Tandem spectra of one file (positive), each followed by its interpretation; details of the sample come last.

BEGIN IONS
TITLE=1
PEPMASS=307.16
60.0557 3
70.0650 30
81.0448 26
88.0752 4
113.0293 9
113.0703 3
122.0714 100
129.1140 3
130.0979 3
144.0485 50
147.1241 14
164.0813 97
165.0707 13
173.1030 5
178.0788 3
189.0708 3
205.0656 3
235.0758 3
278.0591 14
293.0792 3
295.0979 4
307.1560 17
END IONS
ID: Small ions: 173.1030 C6H13N4O2+, 147.1241 C5H15N4O+, 122.0714 C6H8N3+, 81.0448 C4H5N2+, 70.0650 C4H8N+. Often a marker: 70.0650 (proline immonium); isomers are possible. RT = 812 s

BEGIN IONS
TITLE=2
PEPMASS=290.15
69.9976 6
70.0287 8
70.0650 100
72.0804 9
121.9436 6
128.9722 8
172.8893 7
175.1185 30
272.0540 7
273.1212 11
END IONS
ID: Small ions: 72.0804 C4H10N+, 70.0650 C4H8N+, 70.0287 C3H4NO+. Often a marker: 70.0650 (proline immonium); isomers are possible. RT = 823 s

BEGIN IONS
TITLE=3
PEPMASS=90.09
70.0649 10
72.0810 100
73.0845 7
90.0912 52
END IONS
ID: Small ions: 72.0810 C4H10N+. RT = 834 s

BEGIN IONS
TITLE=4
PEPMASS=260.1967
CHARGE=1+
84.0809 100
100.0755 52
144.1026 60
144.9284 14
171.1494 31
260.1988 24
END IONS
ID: Small ions: 171.1494 C9H19N2O+, 100.0755 C5H10NO+, 84.0809 C5H10N+. Often a marker: 84.0809 (lysine or pipecolate immonium); isomers are possible. RT = 893 s

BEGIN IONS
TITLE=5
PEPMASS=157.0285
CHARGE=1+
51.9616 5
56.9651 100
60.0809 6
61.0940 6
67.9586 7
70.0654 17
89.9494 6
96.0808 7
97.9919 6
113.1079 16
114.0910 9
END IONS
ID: No annotation. RT = 897 s

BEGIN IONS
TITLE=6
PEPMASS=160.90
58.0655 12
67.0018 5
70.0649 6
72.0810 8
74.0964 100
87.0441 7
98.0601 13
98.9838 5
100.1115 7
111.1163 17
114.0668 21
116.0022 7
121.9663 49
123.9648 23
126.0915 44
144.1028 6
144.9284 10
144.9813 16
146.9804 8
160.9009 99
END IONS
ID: No confident match or formula. RT = 901 s

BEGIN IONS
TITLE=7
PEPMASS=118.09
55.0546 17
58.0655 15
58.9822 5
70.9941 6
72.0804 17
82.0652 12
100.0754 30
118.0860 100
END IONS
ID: Unassigned. RT = 902 s

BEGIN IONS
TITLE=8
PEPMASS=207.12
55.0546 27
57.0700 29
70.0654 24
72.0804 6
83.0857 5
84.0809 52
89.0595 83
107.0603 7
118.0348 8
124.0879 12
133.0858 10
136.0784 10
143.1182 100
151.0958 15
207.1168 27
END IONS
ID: Small ions: 143.1182 C7H15N2O+, 133.0858 C6H13O3+, 84.0809 C5H10N+, 83.0857 C6H11+, 72.0804 C4H10N+, 70.0654 C4H8N+, 57.0700 C4H9+, 55.0546 C4H7+. Often a marker: 84.0809 (lysine or pipecolate immonium), 70.0654 (proline immonium); isomers are possible. RT = 909 s

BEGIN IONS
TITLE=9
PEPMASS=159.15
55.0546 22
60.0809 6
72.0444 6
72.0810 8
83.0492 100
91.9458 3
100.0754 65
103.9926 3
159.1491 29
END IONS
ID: Small ions: 100.0754 C5H10NO+, 72.0810 C4H10N+, 72.0444 C3H6NO+, 60.0809 C3H10N+, 55.0546 C4H7+. RT = 973 s

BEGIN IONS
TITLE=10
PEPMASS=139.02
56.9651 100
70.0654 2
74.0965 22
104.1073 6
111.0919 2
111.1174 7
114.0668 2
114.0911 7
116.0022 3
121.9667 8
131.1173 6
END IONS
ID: No confident match or formula. RT = 1001 s

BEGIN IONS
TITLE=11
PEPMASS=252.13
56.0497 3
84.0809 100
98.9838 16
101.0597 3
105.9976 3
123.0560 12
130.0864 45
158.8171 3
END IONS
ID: Small ions: 130.0864 C6H12NO2+, 84.0809 C5H10N+. Often a marker: 84.0809 (lysine or pipecolate immonium); isomers are possible. RT = 1038 s

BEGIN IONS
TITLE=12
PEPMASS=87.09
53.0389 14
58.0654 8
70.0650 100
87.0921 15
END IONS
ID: Small ions: 70.0650 C4H8N+. Often a marker: 70.0650 (proline immonium); isomers are possible. RT = 1064 s

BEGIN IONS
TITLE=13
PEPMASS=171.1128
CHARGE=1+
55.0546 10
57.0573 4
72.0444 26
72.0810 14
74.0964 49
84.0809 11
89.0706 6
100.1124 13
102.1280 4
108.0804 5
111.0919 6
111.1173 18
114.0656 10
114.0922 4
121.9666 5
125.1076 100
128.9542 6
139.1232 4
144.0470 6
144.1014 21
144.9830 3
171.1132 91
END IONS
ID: Small ions: 125.1076 C7H13N2+, 111.0919 C6H11N2+, 108.0804 C7H10N+, 100.1124 C6H14N+, 89.0706 C3H9N2O+, 84.0809 C5H10N+, 74.0964 C4H12N+, 72.0810 C4H10N+, 72.0444 C3H6NO+, 55.0546 C4H7+. RT = 1076 s

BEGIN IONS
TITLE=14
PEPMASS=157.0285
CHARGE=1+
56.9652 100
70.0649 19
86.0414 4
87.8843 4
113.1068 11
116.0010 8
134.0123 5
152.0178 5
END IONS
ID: Unassigned. RT = 1076 s

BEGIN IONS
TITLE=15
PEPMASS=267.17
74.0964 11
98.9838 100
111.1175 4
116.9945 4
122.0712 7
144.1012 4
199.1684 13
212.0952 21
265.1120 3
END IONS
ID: Small ions: 74.0964 C4H12N+. RT = 1086 s

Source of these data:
Organism: Homo sapiens
Acquired on: Q Exactive
Sample metadata: extract: chloroform/methanol/water (1:3:1); method: pHILIC, Q Exactive, positive mode MS/MS; smoking: NonSmoker; material: urine; clinical group: resistant hypertension patients
Study: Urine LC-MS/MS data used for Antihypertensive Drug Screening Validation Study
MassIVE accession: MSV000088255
